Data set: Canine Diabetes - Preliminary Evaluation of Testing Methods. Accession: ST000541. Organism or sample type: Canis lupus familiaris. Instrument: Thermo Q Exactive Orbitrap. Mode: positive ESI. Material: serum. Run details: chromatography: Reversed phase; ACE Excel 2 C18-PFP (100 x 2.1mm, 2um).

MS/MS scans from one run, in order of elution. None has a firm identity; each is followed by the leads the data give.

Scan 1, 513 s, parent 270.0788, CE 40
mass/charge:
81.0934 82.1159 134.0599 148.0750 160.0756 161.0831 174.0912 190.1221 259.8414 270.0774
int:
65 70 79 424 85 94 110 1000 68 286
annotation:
- - [C8H8NO+] [C9H10NO+] [C10H10NO+] - [C11H12NO+ (loss of CH4O3S)] [C12H16NO+ (loss of SO3)] - [C12H16NO4S+ (precursor)]
Interpretation: Best ion formula, uncertain: C12H16NO4S+. Confidence 0.65.
Chance of each structure for C12H15NO4S [M+H]+: CC1=CC(C)(C)Nc2ccc(OS(=O)(=O)O)cc21 (in silico), p=0.13; not listed, p=0.87

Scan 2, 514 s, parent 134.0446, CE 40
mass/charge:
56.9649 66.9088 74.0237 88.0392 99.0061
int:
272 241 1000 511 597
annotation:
- - [C2H4NO2+ (loss of C2H4O2)] [C3H6NO2+ (loss of CH2O2)] -
Interpretation: Tentatively Aspartic acid, NC(CC(=O)O)C(=O)O or a related isomer (C4H7NO4, [M+H]+). Class: Carboxylic acids and derivatives. Confidence 0.52.
Chance of each structure for C4H7NO4 [M+H]+: Aspartic acid, NC(CC(=O)O)C(=O)O, p=0.48; 3-[formyl(hydroxy)amino]propanoic acid, O=CN(O)CCC(=O)O, p=0.04; not listed, p=0.48

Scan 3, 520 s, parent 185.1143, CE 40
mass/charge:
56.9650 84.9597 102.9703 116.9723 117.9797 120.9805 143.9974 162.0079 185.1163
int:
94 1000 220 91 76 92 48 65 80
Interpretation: Composition C8H18NaO3+; not identified further. Another ion of the same compound would help confirm this. Much of the strong signal is not assigned to this ion.

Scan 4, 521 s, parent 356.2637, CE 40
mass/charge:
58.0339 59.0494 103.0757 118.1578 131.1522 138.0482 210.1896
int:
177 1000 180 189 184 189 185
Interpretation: No annotation.

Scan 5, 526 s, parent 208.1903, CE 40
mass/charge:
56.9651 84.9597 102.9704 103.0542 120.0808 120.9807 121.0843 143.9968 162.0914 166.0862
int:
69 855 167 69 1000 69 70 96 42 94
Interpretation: Best ion formula, uncertain: C10H26NO3+. This spectrum alone may not be enough to confirm it. Much of the strong signal is not assigned to this ion. The spectrum may be mixed.

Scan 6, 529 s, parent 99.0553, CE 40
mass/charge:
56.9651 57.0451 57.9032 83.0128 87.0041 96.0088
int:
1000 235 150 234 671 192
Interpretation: Best ion formula, uncertain: C4H7N2O+. This spectrum alone may not be enough to confirm it. The spectrum may be mixed.

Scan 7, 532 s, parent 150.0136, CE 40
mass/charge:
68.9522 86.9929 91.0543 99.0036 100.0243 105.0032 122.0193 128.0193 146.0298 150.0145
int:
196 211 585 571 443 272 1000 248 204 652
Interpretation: Precursor loses CO to 122.0193.

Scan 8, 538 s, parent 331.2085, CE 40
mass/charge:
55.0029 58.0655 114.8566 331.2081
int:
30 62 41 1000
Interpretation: Composition C15H32NaO6+; not identified further. Another ion of the same compound would help confirm this.

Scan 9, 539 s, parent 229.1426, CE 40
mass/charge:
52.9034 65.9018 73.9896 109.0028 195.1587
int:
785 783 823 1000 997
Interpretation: Best ion formula, uncertain: C12H21O4+. Another ion of the same compound would help confirm this. Much of the strong signal is not assigned to this ion.

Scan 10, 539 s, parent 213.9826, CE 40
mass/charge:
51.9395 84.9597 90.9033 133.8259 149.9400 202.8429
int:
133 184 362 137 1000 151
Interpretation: Likely inorganic or metal-containing ion. Confidence 0.65.

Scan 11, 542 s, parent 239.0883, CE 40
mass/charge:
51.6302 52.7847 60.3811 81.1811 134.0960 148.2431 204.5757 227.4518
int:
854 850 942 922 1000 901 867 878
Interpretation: Composition C10H16NaO5+; not identified further. Another ion of the same compound would help confirm this. Much of the strong signal is not assigned to this ion.

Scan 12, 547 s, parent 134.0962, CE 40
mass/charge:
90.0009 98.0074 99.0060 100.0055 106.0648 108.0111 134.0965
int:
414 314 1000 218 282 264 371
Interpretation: Precursor loses C2H4 to 106.0648.

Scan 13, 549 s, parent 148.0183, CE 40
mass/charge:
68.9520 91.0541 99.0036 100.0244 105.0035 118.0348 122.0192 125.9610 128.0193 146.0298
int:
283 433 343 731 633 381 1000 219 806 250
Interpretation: Unknown. The spectrum may be mixed.

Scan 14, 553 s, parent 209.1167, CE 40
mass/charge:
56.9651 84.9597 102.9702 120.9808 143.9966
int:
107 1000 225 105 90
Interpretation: Best ion formula, uncertain: C12H17O3+. This spectrum alone may not be enough to confirm it. Much of the strong signal is not assigned to this ion.

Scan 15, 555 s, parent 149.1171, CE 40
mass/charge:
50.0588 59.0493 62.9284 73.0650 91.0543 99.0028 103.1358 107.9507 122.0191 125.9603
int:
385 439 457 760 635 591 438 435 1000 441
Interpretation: Ion C7H17O3+, likely [M+H]+ of C7H16O3; structure open. Much of the strong signal is not assigned to this ion. The spectrum may be mixed.

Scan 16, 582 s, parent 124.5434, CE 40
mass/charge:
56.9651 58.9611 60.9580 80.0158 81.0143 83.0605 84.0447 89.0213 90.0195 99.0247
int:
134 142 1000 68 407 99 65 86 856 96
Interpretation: Not annotated. The spectrum may be mixed.

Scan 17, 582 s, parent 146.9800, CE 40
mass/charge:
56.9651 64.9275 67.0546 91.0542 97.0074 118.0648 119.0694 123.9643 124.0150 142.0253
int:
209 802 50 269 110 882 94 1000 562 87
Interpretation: Unassigned. The spectrum may be mixed.

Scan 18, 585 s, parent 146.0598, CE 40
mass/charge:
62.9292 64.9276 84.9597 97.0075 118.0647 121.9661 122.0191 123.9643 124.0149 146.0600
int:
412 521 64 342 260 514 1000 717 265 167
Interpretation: Precursor loses CO to 118.0647.

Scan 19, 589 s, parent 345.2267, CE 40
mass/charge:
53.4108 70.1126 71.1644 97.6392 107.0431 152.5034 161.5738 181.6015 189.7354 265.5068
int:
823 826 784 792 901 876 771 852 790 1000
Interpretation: Best ion formula, uncertain: C18H33O6+. This scan alone may not settle the call. Much of the strong signal is not assigned to this ion.

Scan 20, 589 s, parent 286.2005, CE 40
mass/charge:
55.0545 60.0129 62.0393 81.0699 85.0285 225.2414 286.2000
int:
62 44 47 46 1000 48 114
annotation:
[C4H7+] - - [C6H9+] [C4H5O2+] - [C15H28NO4+ (precursor)]
Interpretation: Best ion formula, uncertain: C15H28NO4+. Confidence 0.89.

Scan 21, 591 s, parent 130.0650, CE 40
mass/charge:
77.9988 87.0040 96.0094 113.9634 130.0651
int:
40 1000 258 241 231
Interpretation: Composition C9H8N+; not identified further. May be an in-source fragment. Much of the strong signal is not assigned to this ion.

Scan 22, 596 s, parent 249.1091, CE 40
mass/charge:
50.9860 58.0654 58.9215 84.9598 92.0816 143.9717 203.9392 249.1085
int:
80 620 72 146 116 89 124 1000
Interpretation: Composition C12H18NaO4+; not identified further. Another ion of the same compound would help confirm this. Much of the strong signal is not assigned to this ion.

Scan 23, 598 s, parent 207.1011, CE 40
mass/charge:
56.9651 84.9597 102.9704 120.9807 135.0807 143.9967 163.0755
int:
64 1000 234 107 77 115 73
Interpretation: Probably not a sample metabolite as such: calcium adduct ion, CaC6H19N2O3+. Confidence 0.75.

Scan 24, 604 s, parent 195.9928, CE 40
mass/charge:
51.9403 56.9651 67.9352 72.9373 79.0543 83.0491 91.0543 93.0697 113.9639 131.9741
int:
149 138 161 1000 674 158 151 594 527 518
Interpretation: Likely inorganic or metal-containing ion. Confidence 0.65.

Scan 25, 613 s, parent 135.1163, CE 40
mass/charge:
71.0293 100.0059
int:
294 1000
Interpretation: Composition C10H15+; not identified further. This scan alone may not settle the call. Much of the strong signal is not assigned to this ion.

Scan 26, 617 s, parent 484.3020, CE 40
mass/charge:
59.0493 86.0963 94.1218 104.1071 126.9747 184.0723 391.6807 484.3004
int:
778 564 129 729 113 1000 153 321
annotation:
[C3H7O+] [C5H12N+] - [C5H14NO+] - [C5H15NO4P+] - [C22H47NO8P+ (precursor)]
Interpretation: Best ion formula, uncertain: C22H47NO8P+. Confidence 0.69.

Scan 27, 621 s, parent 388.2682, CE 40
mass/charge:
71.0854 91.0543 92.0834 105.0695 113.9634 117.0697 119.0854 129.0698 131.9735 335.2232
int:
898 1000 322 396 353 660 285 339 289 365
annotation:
[C5H11+] [C7H7+] - [C8H9+] - [C9H9+] [C9H11+] [C10H9+] - -
Interpretation: Best ion formula, uncertain: C20H38NO6+. Confidence 0.70.
Chance of each structure for C20H34O6 [M+NH4]+: TXB2, CCCCCC(O)C=CC1OC(O)CC(O)C1CC=CCCCC(=O)O, p=0.26; CCCCOCC(O)C=CC1C(O)CC(O)C1CC=CCCCC(=O)O, p=0.08; 15(R),19(R)-hydroxy Prostaglandin F2-alpha, CC(O)CCCC(O)C=CC1C(O)CC(O)C1CC=CCCCC(=O)O, p=0.06; 20-hydroxy-PGF2alpha (LMFA03010029), O=C(O)CCCC=CCC1C(O)CC(O)C1C=CC(O)CCCCCO, p=0.06; not listed, p=0.54

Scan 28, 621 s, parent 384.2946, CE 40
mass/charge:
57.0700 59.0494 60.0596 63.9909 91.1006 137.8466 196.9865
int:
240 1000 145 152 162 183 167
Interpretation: Not annotated.

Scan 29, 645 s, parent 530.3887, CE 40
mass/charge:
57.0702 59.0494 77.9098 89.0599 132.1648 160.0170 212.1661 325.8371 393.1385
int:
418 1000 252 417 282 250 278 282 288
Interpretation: Unknown.

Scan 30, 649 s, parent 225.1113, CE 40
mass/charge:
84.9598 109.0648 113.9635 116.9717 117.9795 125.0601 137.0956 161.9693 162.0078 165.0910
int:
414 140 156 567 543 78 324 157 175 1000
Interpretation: Precursor loses C2H4O2 to 165.0910.

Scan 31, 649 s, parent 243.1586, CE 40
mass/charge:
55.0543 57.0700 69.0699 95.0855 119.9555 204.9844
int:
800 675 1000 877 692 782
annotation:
[C4H7+] [C4H9+] [C5H9+] [C7H11+] - -
Interpretation: Best ion formula, uncertain: C13H23O4+. Confidence 0.86.

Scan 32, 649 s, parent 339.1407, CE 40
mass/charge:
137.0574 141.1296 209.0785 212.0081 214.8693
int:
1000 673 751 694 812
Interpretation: Best ion formula, uncertain: C15H24NaO7+. Much of the strong signal is not assigned to this ion.

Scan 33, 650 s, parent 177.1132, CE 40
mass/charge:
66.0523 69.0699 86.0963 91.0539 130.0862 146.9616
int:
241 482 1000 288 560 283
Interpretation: Unassigned. The spectrum may be mixed.

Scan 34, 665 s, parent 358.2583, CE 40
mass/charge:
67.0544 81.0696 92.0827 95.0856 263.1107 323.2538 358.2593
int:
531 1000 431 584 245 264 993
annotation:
[C5H7+] [C6H9+] - [C7H11+] - - [C19H36NO5+ (precursor)]
Interpretation: Best ion formula, uncertain: C19H36NO5+. Confidence 0.65.
Chance of each structure for C19H32O5 [M+NH4]+: 1-(2-hydroxy-5-oxo-2H-furan-3-yl)tridecyl acetate, CCCCCCCCCCCCC(OC(C)=O)C1=CC(=O)OC1O, p=0.17; not listed, p=0.83
